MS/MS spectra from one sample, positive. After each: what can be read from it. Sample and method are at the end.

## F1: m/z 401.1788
85.0281 | 52 C4H5O2+;
105.0166 | 74;
127.0366 | 77;
135.1151 | 73;
145.0489 | 100 C6H9O4+;
261.1447 | 42;
347.1411 | 36;
365.1574 | 91 C19H25O7+ (loss of 2 H2O);
383.1675 | 66 C19H27O8+ (loss of H2O);
401.1815 | 43 C19H29O9+ precursor
What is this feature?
Tentative composition C19H29O9+. A better scan would help confirm this. Retention time: 2.6 min.

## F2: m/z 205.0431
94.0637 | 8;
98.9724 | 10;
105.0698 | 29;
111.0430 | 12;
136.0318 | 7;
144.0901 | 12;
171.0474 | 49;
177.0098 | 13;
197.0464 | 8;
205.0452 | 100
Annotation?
By mass alone: 105.0698 C8H9+. Retention time: 2.6 min.

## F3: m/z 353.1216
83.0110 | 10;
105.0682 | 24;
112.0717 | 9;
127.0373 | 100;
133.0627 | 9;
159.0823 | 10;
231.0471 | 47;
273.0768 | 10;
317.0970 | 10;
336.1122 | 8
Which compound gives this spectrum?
Tentative composition C17H21O8+. A better scan would help confirm this. Much of the strong signal is not assigned to this ion. Retention time: 2.6 min.

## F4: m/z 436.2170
93.0676 | 49;
127.0355 | 66;
135.1134 | 74;
145.0488 | 55 C6H9O4+;
159.0277 | 43 C6H7O5+;
177.0493 | 53;
231.0487 | 63 C9H11O7+;
249.0589 | 51 C9H13O8+;
258.1110 | 100;
276.1220 | 43
What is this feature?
Tentative composition C19H34NO10+. Retention time: 2.6 min.
Structure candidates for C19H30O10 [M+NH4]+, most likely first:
0.14 CC(C)C1=C(OC2OC(COC(=O)CC(=O)O)C(O)C(O)C2O)CC(C)(O)CC1
0.13 CC(C)C1=CC(OC2OC(COC(=O)CC(=O)O)C(O)C(O)C2O)C(C)(O)CC1
0.73 none of these

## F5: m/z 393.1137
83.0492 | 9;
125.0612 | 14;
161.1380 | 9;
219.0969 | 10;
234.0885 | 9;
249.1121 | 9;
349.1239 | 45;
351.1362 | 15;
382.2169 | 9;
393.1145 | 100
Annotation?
Tentative composition C17H22NaO9+. This ion alone may not settle the call. Retention time: 2.6 min.

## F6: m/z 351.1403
126.9993 | 17 C3H4NaO4+;
247.1297 | 36 C13H20NaO3+;
248.1316 | 4;
261.0628 | 2;
265.1381 | 14;
266.1395 | 2;
267.1599 | 2 C15H23O4+ (loss of CHNaO3);
288.1564 | 1;
307.0579 | 1;
351.1397 | 100 C16H24NaO7+ precursor
What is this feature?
Likely formula C16H24O7 ([M+Na]+, ion C16H24NaO7+). Retention time: 2.7 min.

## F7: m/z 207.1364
107.0843 | 14 C8H11+;
119.0490 | 12 C8H7O+ (loss of C5H12O);
119.0848 | 25 C9H11+ (loss of C4H8O2);
121.1006 | 47 C9H13+ (loss of C4H6O2);
125.0583 | 14 C7H9O2+ (loss of C6H10);
127.0723 | 12;
151.0750 | 10 C9H11O2+ (loss of C4H8);
161.1308 | 91;
189.1258 | 23 C13H17O+ (loss of H2O);
207.1371 | 100 C13H19O2+ precursor
What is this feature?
Composition C13H19O2+; not identified further. Retention time: 2.7 min.
Structure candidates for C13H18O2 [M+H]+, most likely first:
0.05 CC=CC(C)=CC(C)C1CC=CC(=O)O1
0.04 C=C1CC2(OC1=O)C1CCC(C1)C2(C)C
0.03 2-(3,5,5-trimethylcyclohex-2-en-1-yl)-2H-furan-5-one, CC1=CC(C2C=CC(=O)O2)CC(C)(C)C1
0.03 2-[(5E,7E)-nona-5,7-dienyl]-2H-furan-5-one, CC=CC=CCCCCC1C=CC(=O)O1
0.85 none of these

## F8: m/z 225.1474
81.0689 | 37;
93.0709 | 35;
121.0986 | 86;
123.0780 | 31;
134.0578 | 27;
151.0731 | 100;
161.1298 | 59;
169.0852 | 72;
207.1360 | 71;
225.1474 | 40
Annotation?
Composition C13H21O3+; not identified further. A better scan would help confirm this. Much of the strong signal is not assigned to this ion. Retention time: 2.7 min.

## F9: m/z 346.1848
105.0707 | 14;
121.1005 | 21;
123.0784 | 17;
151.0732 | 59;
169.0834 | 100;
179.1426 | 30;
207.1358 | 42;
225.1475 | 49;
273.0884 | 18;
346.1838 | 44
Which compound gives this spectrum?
Tentative composition C16H28NO7+. This ion alone may not settle the call. Much of the strong signal is not assigned to this ion. Retention time: 2.7 min.

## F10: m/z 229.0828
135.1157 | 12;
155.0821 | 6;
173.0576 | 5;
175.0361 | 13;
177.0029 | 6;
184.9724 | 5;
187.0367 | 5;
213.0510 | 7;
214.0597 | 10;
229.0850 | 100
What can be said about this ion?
Tentative composition C12H14NaO3+. A better scan would help confirm this. Retention time: 2.7 min.

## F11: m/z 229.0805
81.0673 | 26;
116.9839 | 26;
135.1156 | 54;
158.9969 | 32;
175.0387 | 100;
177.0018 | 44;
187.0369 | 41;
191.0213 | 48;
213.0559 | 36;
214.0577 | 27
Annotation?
Unknown. Retention time: 2.7 min.

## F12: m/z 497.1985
127.0374 | 2;
133.0985 | 2;
411.1991 | 5 C19H32NaO8+ (loss of C3H2O3);
453.2069 | 29 C21H34NaO9+ (loss of CO2);
454.2104 | 6;
455.2198 | 5;
487.1811 | 2;
495.1854 | 10;
495.2547 | 2;
497.1989 | 100 C22H34NaO11+ precursor
Identity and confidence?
Tentative composition C22H34NaO11+. Retention time: 2.7 min.

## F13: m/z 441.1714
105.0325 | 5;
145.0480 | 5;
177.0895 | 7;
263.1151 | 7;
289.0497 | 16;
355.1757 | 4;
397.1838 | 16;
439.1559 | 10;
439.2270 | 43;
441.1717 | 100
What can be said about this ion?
Tentative composition C19H30NaO10+. A better scan would help confirm this. Retention time: 2.7 min.

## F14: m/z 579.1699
207.0638 | 2;
233.1158 | 2;
271.0589 | 100 C15H11O5+;
272.0632 | 16;
273.0647 | 2;
313.0073 | 2;
433.1120 | 24 C21H21O10+;
434.1166 | 8;
576.1567 | 2;
579.1696 | 20 C27H31O14+ precursor
Which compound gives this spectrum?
Tentatively Isorhoifolin, CC1OC(OCC2OC(Oc3cc(O)c4c(=O)cc(-c5ccc(O)cc5)oc4c3)C(O)C(O)C2O)C(O)C(O)C1O or a related isomer (C27H30O14, [M+H]+). Retention time: 2.8 min.
Structure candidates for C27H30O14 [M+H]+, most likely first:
0.67 Isorhoifolin, CC1OC(OCC2OC(Oc3cc(O)c4c(=O)cc(-c5ccc(O)cc5)oc4c3)C(O)C(O)C2O)C(O)C(O)C1O
0.33 none of these

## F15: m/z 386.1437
120.0432 | 100 C7H6NO+;
121.0468 | 7;
127.0369 | 3;
134.0569 | 2;
138.0531 | 31;
207.0628 | 5;
264.0870 | 6 C13H14NO5+;
282.0957 | 43 C13H16NO6+;
283.0942 | 5;
386.1451 | 8 C17H24NO9+ precursor
Best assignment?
Likely formula C17H23NO9 ([M+H]+, ion C17H24NO9+). Retention time: 2.8 min.

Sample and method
Source: Citrus sinensis
Acquired on: maXis 4G
Preparation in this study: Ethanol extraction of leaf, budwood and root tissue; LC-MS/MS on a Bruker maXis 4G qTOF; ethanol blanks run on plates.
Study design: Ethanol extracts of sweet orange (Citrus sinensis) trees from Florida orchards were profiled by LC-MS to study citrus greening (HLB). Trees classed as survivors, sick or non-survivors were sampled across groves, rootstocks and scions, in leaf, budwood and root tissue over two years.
Strain: Parson Brown scion
Genotype: rootstock Sour Orange
Setting: orchard grove
Extract: ethanol
Disease rating: 2
Health: Survivor
Material: Leaf
Data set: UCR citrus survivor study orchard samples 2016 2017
